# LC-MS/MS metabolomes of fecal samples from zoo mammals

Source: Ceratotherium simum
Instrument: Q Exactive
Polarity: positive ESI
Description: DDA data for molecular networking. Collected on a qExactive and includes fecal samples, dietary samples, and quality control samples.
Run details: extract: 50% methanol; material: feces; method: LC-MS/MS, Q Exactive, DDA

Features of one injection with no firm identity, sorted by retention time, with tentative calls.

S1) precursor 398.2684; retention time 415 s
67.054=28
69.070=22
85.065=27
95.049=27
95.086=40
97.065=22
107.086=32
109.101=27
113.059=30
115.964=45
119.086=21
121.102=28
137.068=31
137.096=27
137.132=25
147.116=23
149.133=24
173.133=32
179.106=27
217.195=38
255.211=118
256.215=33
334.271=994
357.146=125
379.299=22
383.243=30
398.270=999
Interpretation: C20H41NNaO3S+; most likely C20H41NO3S as [M+Na]+. No structure assigned. Another ion of the same compound would help confirm this. Estimated probability 0.76.
Peak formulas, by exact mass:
  95.086 = C7H11+
  334.271 = C19H37NNaO2+
  398.270 = C20H41NNaO3S+ (precursor)

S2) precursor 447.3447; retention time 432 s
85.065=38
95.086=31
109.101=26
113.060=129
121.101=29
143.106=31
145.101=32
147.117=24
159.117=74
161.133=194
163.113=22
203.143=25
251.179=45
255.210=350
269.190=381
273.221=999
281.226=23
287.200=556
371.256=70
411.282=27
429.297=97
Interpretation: Ion formula probably C28H47O4+. Estimated probability 0.51.
Peak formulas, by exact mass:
  113.060 = C6H9O2+
  159.117 = C12H15+
  161.133 = C12H17+
  255.210 = C19H27+
  273.221 = C19H29O+
  287.200 = C19H27O2+

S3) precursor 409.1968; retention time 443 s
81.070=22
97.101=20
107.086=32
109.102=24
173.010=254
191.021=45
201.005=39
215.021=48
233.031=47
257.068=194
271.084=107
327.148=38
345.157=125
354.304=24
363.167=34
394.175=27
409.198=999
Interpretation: Composition C23H30NaO5+; not identified further. Another ion of the same compound would help confirm this.

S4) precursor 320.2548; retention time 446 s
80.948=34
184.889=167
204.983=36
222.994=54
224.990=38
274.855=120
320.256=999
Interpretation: Composition C18H35NNaO2+; not identified further. Another ion of the same compound would help confirm this.

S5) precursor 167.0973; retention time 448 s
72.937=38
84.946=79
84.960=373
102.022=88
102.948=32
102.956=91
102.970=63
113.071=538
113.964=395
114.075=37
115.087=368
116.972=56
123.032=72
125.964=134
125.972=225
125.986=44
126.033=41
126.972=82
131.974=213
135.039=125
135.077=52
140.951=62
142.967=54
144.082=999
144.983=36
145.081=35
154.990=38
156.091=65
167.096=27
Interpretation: Unassigned.

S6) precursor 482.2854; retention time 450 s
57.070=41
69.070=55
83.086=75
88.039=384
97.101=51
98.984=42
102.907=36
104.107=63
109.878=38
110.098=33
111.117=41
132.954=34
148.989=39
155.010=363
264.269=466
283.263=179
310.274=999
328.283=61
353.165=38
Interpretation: C22H45NO8P+; most likely C22H44NO8P as [M+H]+. No structure assigned. Class: Glycerophospholipids. Estimated probability 0.79.
Peak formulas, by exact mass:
  57.070 = C4H9+
  69.070 = C5H9+
  83.086 = C6H11+
  88.039 = C3H6NO2+
  97.101 = C7H13+
  98.984 = H4O4P+
  104.107 = C5H14NO+
  111.117 = C8H15+
  155.010 = C3H8O5P+
  264.269 = C18H34N+
  283.263 = C18H35O2+
  310.274 = C19H36NO2+

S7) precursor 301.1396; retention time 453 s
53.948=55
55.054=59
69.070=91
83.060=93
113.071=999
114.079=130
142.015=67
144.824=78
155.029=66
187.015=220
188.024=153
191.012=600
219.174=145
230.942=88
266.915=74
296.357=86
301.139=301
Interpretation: Ion formula probably C16H22NaO4+. Another ion of the same compound would help confirm this. Much of the strong signal is not assigned to this ion.

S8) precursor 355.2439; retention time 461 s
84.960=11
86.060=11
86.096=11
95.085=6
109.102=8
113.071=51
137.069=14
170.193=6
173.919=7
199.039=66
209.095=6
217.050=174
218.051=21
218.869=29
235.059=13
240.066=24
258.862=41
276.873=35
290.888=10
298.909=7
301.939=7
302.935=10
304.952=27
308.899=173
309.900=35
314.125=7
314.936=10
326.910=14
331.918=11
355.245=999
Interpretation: Low-mass fragments fit 113.071 C5H9N2O+, 86.096 C5H12N+, 86.060 C4H8NO+.

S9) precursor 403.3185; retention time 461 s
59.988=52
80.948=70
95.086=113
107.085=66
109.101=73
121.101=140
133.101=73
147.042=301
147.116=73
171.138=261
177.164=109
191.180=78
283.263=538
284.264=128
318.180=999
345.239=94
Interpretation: Composition C26H43O3+; not identified further. This scan alone may not settle the call.

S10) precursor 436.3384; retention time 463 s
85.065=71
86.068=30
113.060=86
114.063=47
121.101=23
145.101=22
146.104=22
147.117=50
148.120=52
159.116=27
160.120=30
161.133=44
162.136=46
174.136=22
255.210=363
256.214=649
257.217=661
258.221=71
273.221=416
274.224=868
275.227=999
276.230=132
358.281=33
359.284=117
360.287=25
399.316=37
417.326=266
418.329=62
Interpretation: Low-mass fragments fit 113.060 C6H9O2+, 85.065 C5H9O+.

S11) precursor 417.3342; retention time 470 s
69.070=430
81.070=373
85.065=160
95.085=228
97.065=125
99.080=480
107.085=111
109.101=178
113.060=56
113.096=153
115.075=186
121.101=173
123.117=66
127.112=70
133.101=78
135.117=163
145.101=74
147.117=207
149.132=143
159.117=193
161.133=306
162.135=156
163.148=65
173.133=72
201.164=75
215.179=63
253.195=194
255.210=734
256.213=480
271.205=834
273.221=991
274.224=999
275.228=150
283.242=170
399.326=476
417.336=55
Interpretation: C27H45O3+; most likely C27H44O3 as [M+H]+. No structure assigned. Estimated probability 0.72.
Ranked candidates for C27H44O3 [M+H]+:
  CC1=C(CCC(C)CO)OC2CC3C4CCC5CC(O)CCC5(C)C4CCC3(C)C12: 0.15
  CC1COC(C2OC3CC4C5CCC6CC(O)CCC6(C)C5CCC4(C)C3C2C)C1: 0.04
  Tigogenin, CC1CCC2(OC1)OC1CC3C4CCC5CC(O)CCC5(C)C4CCC3(C)C1C2C: 0.03
  something else: 0.78
Peak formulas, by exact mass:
  69.070 = C5H9+
  81.070 = C6H9+
  85.065 = C5H9O+
  95.085 = C7H11+
  97.065 = C6H9O+
  99.080 = C6H11O+
  107.085 = C8H11+
  109.101 = C8H13+
  113.060 = C6H9O2+
  113.096 = C7H13O+
  115.075 = C6H11O2+
  121.101 = C9H13+
  123.117 = C9H15+
  127.112 = C8H15O+
  133.101 = C10H13+
  135.117 = C10H15+
  145.101 = C11H13+
  147.117 = C11H15+
  149.132 = C11H17+
  159.117 = C12H15+
  161.133 = C12H17+
  163.148 = C12H19+
  173.133 = C13H17+
  201.164 = C15H21+
  215.179 = C16H23+
  255.210 = C19H27+
  271.205 = C19H27O+
  273.221 = C19H29O+
  283.242 = C21H31+
  399.326 = C27H43O2+
  417.336 = C27H45O3+ (precursor)

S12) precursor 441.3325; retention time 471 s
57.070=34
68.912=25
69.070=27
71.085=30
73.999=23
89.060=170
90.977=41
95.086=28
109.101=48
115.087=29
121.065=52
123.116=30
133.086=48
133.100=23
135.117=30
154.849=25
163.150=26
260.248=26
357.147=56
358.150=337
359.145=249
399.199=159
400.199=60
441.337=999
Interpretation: Ion formula probably C29H45O3+. This scan alone may not settle the call.

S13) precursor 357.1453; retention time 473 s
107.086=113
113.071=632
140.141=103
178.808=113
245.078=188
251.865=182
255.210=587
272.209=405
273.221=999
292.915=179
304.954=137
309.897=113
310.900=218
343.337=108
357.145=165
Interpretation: Low-mass fragments fit 113.071 C5H9N2O+, 107.086 C8H11+.

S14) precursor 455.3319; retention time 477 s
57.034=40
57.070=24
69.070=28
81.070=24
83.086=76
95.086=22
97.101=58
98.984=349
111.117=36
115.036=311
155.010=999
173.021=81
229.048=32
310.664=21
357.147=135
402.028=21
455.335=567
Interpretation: Ion formula probably C24H48NaO6+.

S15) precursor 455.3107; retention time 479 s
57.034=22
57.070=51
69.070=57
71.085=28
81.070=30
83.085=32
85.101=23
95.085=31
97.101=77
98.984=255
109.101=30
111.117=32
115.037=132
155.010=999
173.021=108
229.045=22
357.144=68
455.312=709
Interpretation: C27H44NaO4+; most likely C27H44O4 as [M+Na]+. No structure assigned. Another ion of the same compound would help confirm this. Estimated probability 0.71.
Peak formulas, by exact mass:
  57.070 = C4H9+
  69.070 = C5H9+
  97.101 = C7H13+
  115.037 = C3H8NaO3+
  173.021 = C8H6NaO3+
  455.312 = C27H44NaO4+ (precursor)
